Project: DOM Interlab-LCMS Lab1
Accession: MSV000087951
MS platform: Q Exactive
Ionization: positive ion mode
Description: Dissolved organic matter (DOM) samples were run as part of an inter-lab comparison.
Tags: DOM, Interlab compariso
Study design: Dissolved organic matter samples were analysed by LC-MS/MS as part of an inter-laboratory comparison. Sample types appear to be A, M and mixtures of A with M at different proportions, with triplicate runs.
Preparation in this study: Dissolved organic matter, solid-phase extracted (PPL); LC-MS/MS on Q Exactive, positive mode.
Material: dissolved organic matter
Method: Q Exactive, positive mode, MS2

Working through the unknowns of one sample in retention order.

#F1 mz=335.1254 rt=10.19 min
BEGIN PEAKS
79.0545; 4 C6H7+
81.0701; 7 C6H9+
83.0863; 6 C6H11+
91.0549; 7 C7H7+
93.0702; 9 C7H9+
95.0859; 11 C7H11+
97.0653; 4 C6H9O+
107.0857; 4 C8H11+
109.1016; 5 C8H13+
123.1177; 16 C9H15+
152.0298; 4
153.0910; 8 C9H13O2+ loss of C10H7NaO2
165.1271; 4 C11H17O+ loss of C8H3NaO3
177.1272; 4 C12H17O+ loss of C7H3NaO3
286.1516; 6
303.1953; 4
317.3059; 4
318.3361; 5
318.3677; 6
335.1252; 100 precursor
END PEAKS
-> Tentative composition C19H20NaO4+.

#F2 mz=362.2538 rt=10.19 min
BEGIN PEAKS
83.0857; 31 C6H11+
95.0856; 11 C7H11+
97.1014; 32 C7H13+
109.1014; 10 C8H13+
111.0805; 34 C7H11O+
119.0857; 42 C9H11+
125.0962; 48 C8H13O+
127.1118; 7 C8H15O+
137.0963; 53 C9H13O+
139.0755; 18 C8H11O2+
143.1068; 21 C8H15O2+
147.0806; 12 C10H11O+
157.0862; 17 C8H13O3+
157.1224; 27 C9H17O2+
165.0912; 100 C10H13O2+ loss of C8H23NO4
169.1225; 10 C10H17O2+ loss of C8H19NO4
171.1019; 13 C9H15O3+ loss of C9H21NO3
189.1123; 93 C9H17O4+ loss of C9H19NO2
197.1173; 49 C11H17O3+ loss of C7H19NO3
203.1279; 33 C10H19O4+ loss of C8H17NO2
215.1276; 9 C11H19O4+ loss of C7H17NO2
229.1440; 20 C12H21O4+ loss of C6H15NO2
END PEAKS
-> Likely formula C18H32O6 ([M+NH4]+, ion C18H36NO6+).

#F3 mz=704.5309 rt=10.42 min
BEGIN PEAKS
81.0701; 18 C6H9+
83.0858; 12 C6H11+
85.0287; 6 C4H5O2+
95.0857; 22 C7H11+
97.1015; 8 C7H13+
102.0549; 6 C4H8NO2+
109.1012; 10 C8H13+
113.0234; 7 C5H5O3+
133.1013; 6 C10H13+
141.0186; 10 C6H5O4+
158.0444; 7 C6H8NO4+
240.2695; 8 C16H34N+
254.2846; 14 C17H36N+
266.2844; 26 C18H36N+
284.2949; 100 C18H38NO+
311.2591; 7 C19H35O3+
326.3053; 10 C20H40NO2+
367.3107; 6
460.3268; 56 C24H46NO7+
496.4362; 13 C30H58NO4+
507.3647; 10
704.5272; 11 precursor
END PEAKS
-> Tentatively Alpha-Galactouronosylceramide II, CCCCCCCCCCCCCCCC(O)C(COC1OC(C(=O)O)C(O)C(O)C1O)NC(=O)C(O)CCCCCCCCCCCC or a related isomer (C38H73NO10, [M+H]+).
Ranked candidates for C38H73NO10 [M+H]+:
- Alpha-Galactouronosylceramide II, CCCCCCCCCCCCCCCC(O)C(COC1OC(C(=O)O)C(O)C(O)C1O)NC(=O)C(O)CCCCCCCCCCCC 0.54
- not listed 0.46

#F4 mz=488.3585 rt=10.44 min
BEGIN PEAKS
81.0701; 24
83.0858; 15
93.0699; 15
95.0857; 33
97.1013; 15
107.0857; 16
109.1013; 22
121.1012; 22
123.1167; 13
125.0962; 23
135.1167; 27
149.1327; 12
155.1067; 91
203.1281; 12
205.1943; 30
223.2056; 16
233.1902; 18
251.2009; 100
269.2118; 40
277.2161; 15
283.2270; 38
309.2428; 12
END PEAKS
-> Candidate ion formulas, none certain: C26H50NO7+ (score 0.78, explains 91%). Assuming C26H50NO7+: assigned ions: 309.2428 C19H33O3+, 283.2270 C17H31O3+, 269.2118 C16H29O3+, 251.2009 C16H27O2+, 233.1902 C16H25O+, 223.2056 C15H27O+, 205.1943 C15H25+, 203.1281 C10H19O4+, 155.1067 C9H15O2+, 149.1327 C11H17+, 135.1167 C10H15+, 125.0962 C8H13O+, 123.1167 C9H15+, 109.1013 C8H13+, 107.0857 C8H11+, 97.1013 C7H13+, 95.0857 C7H11+, 93.0699 C7H9+, 83.0858 C6H11+, 81.0701 C6H9+.

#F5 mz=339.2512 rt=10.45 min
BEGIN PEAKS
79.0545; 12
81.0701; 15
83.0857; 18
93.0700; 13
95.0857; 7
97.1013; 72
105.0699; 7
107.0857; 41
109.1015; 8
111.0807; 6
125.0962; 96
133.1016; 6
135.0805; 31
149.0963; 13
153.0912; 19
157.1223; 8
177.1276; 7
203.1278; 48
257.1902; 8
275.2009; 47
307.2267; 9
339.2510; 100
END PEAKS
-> By mass alone: 157.1223 C9H17O2+, 149.0963 C10H13O+, 135.0805 C9H11O+, 133.1016 C10H13+, 125.0962 C8H13O+, 111.0807 C7H11O+, 109.1015 C8H13+, 107.0857 C8H11+, 105.0699 C8H9+, 97.1013 C7H13+, 95.0857 C7H11+, 93.0700 C7H9+, 83.0857 C6H11+, 81.0701 C6H9+, 79.0545 C6H7+.

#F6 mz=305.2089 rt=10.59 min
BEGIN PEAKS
81.0702; 4 C6H9+
83.0856; 2 C6H11+
93.0700; 5 C7H9+
95.0855; 4 C7H11+
105.0698; 3 C8H9+
107.0855; 5 C8H11+ loss of C9H19NaO3
109.0648; 3 C7H9O+ loss of C10H21NaO2
109.1013; 5 C8H13+ loss of C9H17NaO3
111.0809; 2 C7H11O+ loss of C10H19NaO2
119.0858; 4 C9H11+ loss of C8H19NaO3
121.1012; 4
123.0805; 3 C8H11O+ loss of C9H19NaO2
131.0854; 3 C10H11+ loss of C7H19NaO3
133.1013; 4 C10H13+ loss of C7H17NaO3
145.1012; 3 C11H13+ loss of C6H17NaO3
149.1326; 4 C11H17+ loss of C6H13NaO3
151.1120; 7 C10H15O+ loss of C7H15NaO2
161.0962; 2 C11H13O+ loss of C6H17NaO2
245.1904; 3 C17H25O+ loss of H5NaO2
273.1860; 12
287.2365; 3
305.2093; 100 precursor
END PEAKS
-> Ion formula C17H30NaO3+; adduct and structure open. This ion alone may not settle the call.

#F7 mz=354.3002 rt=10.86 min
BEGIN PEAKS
81.0704; 10 C6H9+
83.0860; 11 C6H11+
93.0703; 9 C7H9+
95.0495; 7 C6H7O+
95.0859; 9 C7H11+
97.1019; 6 C7H13+
103.0758; 12 C5H11O2+
107.0858; 6 C8H11+
109.1017; 10 C8H13+
125.0967; 9 C8H13O+
135.1178; 7 C10H15+
147.1176; 11 C11H15+
151.1124; 10 C10H15O+
153.0910; 7 C9H13O2+
161.1328; 11 C12H17+ loss of C9H23NO3
171.1179; 6 C13H15+ loss of C8H25NO3
175.1485; 6 C13H19+ loss of C8H21NO3
203.1278; 20
241.1951; 7 C18H25+ loss of C3H15NO3
277.2166; 100 C18H29O2+ loss of C3H11NO
309.2422; 34 C19H33O3+ loss of C2H7N
322.2763; 7
END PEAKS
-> A weak lead: FA 21:3;O, C21H36O3, [M+NH4]+.

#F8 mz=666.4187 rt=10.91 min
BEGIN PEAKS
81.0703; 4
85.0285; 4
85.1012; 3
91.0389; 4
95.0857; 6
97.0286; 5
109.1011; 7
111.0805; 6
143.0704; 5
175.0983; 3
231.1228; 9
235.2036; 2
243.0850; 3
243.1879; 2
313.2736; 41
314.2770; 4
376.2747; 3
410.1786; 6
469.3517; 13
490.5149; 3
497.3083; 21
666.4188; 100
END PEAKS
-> By mass alone: 143.0704 C7H11O3+, 111.0805 C7H11O+, 109.1011 C8H13+, 97.0286 C5H5O2+, 95.0857 C7H11+, 91.0389 C3H7O3+, 85.1012 C6H13+, 85.0285 C4H5O2+, 81.0703 C6H9+.

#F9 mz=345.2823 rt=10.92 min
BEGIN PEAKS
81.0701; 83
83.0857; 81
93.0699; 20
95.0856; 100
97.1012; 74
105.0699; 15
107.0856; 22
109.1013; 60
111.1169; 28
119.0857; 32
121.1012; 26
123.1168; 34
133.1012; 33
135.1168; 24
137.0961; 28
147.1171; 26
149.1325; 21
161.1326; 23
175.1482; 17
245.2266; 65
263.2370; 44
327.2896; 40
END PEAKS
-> Candidate ion formulas, none certain: C20H41O2S+ (score 0.83, explains 95%). Top candidate: [M+H]+ of C20H40O2S. Assuming C20H41O2S+: peaks explained: 263.2370 C18H31O+, 245.2266 C18H29+, 175.1482 C13H19+, 161.1326 C12H17+, 149.1325 C11H17+, 147.1171 C11H15+, 137.0961 C9H13O+, 135.1168 C10H15+, 133.1012 C10H13+, 123.1168 C9H15+, 119.0857 C9H11+, 111.1169 C8H15+, 109.1013 C8H13+, 107.0856 C8H11+, 105.0699 C8H9+, 97.1012 C7H13+, 95.0856 C7H11+, 93.0699 C7H9+, 83.0857 C6H11+, 81.0701 C6H9+.

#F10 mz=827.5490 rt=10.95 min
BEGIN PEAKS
81.0337; 2 C5H5O+
81.0703; 2 C6H9+
83.0859; 3 C6H11+
85.0286; 6 C4H5O2+
85.1015; 2 C6H13+
91.0391; 5 C3H7O3+
91.9446; 2
91.9509; 4
95.0854; 4 C7H11+
97.0285; 6 C5H5O2+
101.0232; 2 C4H5O3+
107.0860; 2 C8H11+
109.1013; 3 C8H13+
127.0392; 3 C6H7O3+
243.0850; 3 C9H16NaO6+
313.2746; 5 C19H37O3+
318.3042; 2
318.3405; 3
353.2303; 9 C18H34NaO5+
497.3091; 24 C25H46NaO8+
571.3101; 10 C27H48NaO11+
827.5500; 100 precursor
END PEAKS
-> Tentative composition C43H80NaO13+.

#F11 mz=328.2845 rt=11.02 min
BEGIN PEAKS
79.0545; 6 C6H7+
81.0701; 29 C6H9+
83.0857; 9 C6H11+
93.0700; 11 C7H9+
95.0856; 23 C7H11+
97.1013; 8 C7H13+
107.0857; 11 C8H11+
109.1014; 15 C8H13+
121.1013; 22
123.1169; 17 C9H15+
135.1169; 18 C10H15+ loss of C9H23NO3
139.1118; 7 C9H15O+ loss of C10H23NO2
141.1275; 36 C9H17O+ loss of C10H21NO2
153.1275; 22 C10H17O+ loss of C9H21NO2
169.1586; 11 C11H21O+ loss of C8H17NO2
183.1381; 62 C11H19O2+ loss of C8H19NO
233.2271; 9 C17H29+ loss of C2H9NO3
243.2113; 9 C18H27+ loss of CH11NO3
251.2371; 17 C17H31O+ loss of C2H7NO2
261.2216; 21 C18H29O+ loss of CH9NO2
279.2321; 100 C18H31O2+ loss of CH7NO
311.2585; 20 C19H35O3+ loss of NH3
END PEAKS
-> A weak lead: FA 18:2;O methyl ester, C19H34O3, [M+NH4]+.

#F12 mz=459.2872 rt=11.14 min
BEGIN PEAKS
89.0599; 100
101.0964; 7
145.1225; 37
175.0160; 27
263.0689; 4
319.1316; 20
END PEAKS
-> Candidate ion formulas, none certain: C24H44O6P+ (score 0.77, explains 87%); C26H44KO4+ (score 0.11, explains 87%); C29H40NaO3+ (score 0.10, explains 87%). Top candidate: [M+H]+ of C24H43O6P. Assuming C24H44O6P+: main product ions: 319.1316 C14H24O6P+, 263.0689 C10H16O6P+, 175.0160 C6H8O4P+, 145.1225 C8H17O2+, 101.0964 C6H13O+.

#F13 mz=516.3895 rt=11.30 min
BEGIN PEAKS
79.0545; 12 C6H7+
81.0701; 29 C6H9+
83.0858; 7 C6H11+
85.1013; 7 C6H13+
95.0856; 38 C7H11+
97.1015; 4 C7H13+
105.0700; 11 C8H9+
109.1014; 11 C8H13+
123.0806; 77 C8H11O+
123.1167; 6 C9H15+
141.0910; 27 C8H13O2+
151.0754; 27 C9H11O2+
169.0860; 15 C9H13O3+
187.0967; 25 C9H15O4+
225.1122; 8 C12H17O4+
239.2369; 4 C16H31O+
243.1232; 54 C12H19O5+
277.2152; 5
313.2739; 85 C19H37O3+
481.3527; 100 C28H49O6+ loss of H2O + NH3
END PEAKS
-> Tentative composition C28H54NO7+.

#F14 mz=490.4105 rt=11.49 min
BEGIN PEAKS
79.0546; 5 C6H7+
81.0702; 15 C6H9+
83.0858; 14 C6H11+
85.1014; 10 C6H13+
95.0857; 23 C7H11+
97.1013; 27 C7H13+
107.0855; 8 C8H11+
109.1013; 10 C8H13+
111.0442; 20 C6H7O2+
115.0756; 6 C6H11O2+
123.1170; 7 C9H15+
125.0963; 20 C8H13O+
129.0546; 9 C6H9O3+
143.0705; 9 C7H11O3+
143.1067; 7 C8H15O2+
185.0812; 5 C9H13O4+
199.1330; 7 C11H19O3+
217.1072; 5 C10H17O5+
217.1438; 35 C11H21O4+
239.2377; 10 C16H31O+
313.2741; 100 C19H37O3+ loss of C8H19NO3
455.3826; 76
END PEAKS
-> Tentative composition C27H56NO6+.

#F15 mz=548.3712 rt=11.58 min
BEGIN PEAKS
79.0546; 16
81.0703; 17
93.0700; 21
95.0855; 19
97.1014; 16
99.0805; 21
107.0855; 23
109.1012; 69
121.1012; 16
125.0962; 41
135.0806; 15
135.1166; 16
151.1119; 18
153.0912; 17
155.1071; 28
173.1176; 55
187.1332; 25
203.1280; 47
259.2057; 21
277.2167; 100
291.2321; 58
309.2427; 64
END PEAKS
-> Candidate ion formulas, none certain: C28H55NO7P+ (score 0.74, explains 100%). Top candidate: [M+H]+ of C28H54NO7P. Assuming C28H55NO7P+: fragment formulas: 309.2427 C19H33O3+, 291.2321 C19H31O2+, 277.2167 C18H29O2+, 259.2057 C18H27O+, 203.1280 C10H19O4+, 187.1332 C10H19O3+, 173.1176 C9H17O3+, 155.1071 C9H15O2+, 153.0912 C9H13O2+, 151.1119 C10H15O+, 135.1166 C10H15+, 135.0806 C9H11O+, 125.0962 C8H13O+, 109.1012 C8H13+, 107.0855 C8H11+, 99.0805 C6H11O+, 97.1014 C7H13+, 95.0855 C7H11+, 93.0700 C7H9+, 81.0703 C6H9+, 79.0546 C6H7+.

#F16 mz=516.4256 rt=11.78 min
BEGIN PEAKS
81.0700; 20 C6H9+
83.0856; 9 C6H11+
85.1013; 5 C6H13+
93.0700; 6 C7H9+
95.0855; 13 C7H11+
109.1013; 7 C8H13+
123.1170; 44 C9H15+
133.1010; 16 C10H13+
169.1223; 7 C10H17O2+
187.1327; 22 C10H19O3+
243.1592; 51 C13H23O4+
313.2741; 100 C19H37O3+
318.3694; 4
481.3893; 83 C29H53O5+ loss of H2O + NH3
END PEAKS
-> Tentative composition C29H58NO6+.

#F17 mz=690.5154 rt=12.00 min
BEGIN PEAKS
81.0702; 6 C6H9+
95.0856; 7 C7H11+
216.1961; 12 C12H26NO2+
266.2845; 25 C18H36N+
284.2951; 25 C18H38NO+
464.4469; 8 C30H58NO2+
482.4573; 100 C30H60NO3+
500.4680; 25 C30H62NO4+ loss of C7H10O6
END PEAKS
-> Likely the lipid HexCer 31:1;O4 (C37H71NO10, [M+H]+).

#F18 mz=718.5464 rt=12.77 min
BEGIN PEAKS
81.0701; 7 C6H9+
95.0857; 8 C7H11+
244.2274; 11 C14H30NO2+
254.2843; 6 C17H36N+
266.2845; 26 C18H36N+
284.2950; 28 C18H38NO+
492.4775; 8 C32H62NO2+
510.4883; 100 C32H64NO3+
528.4989; 24 C32H66NO4+ loss of C7H10O6
END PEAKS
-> Likely formula C39H75NO10 ([M+H]+, ion C39H76NO10+). Class: Sphingolipids.
Ranked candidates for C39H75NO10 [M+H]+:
- CCCCCCCCCCCCCCCC(O)C(COC1OC(C(=O)OC)C(O)C(O)C1O)NC(=O)C(O)CCCCCCCCCCCC 0.16
- not listed 0.84

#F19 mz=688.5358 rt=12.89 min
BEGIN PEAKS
81.0701; 7 C6H9+
95.0857; 10 C7H11+
109.1011; 5 C8H13+
228.2325; 29 C14H30NO+
266.2845; 24 C18H36N+
284.2948; 39 C18H38NO+
302.3055; 7 C18H40NO2+
476.4824; 7 C32H62NO+
494.4938; 100 C32H64NO2+ loss of C6H10O7
512.5037; 23 C32H66NO3+ loss of C6H8O6
END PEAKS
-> Likely alpha-glucuronyl ceramide, CCCCCCCCCCCCCCCC(O)C(COC1OC(C(=O)O)C(O)C(O)C1O)NC(=O)CCCCCCCCCCCCC or a close isomer (C38H73NO9, [M+H]+). Class: Sphingolipids.
Ranked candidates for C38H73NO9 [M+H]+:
- alpha-glucuronyl ceramide, CCCCCCCCCCCCCCCC(O)C(COC1OC(C(=O)O)C(O)C(O)C1O)NC(=O)CCCCCCCCCCCCC 0.75
- not listed 0.25

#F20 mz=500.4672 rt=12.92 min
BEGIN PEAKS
81.0701; 10 C6H9+
83.0857; 5 C6H11+
95.0855; 11 C7H11+
97.1012; 4 C7H13+
109.1010; 6 C8H13+
216.1961; 13 C12H26NO2+
254.2846; 6 C17H36N+
266.2844; 34 C18H36N+
284.2949; 33 C18H38NO+
464.4472; 7 C30H58NO2+ loss of 2 H2O
482.4571; 100 C30H60NO3+ loss of H2O
END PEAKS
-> A weak lead: Cer 30:0;O3, C30H61NO4, [M+H]+.
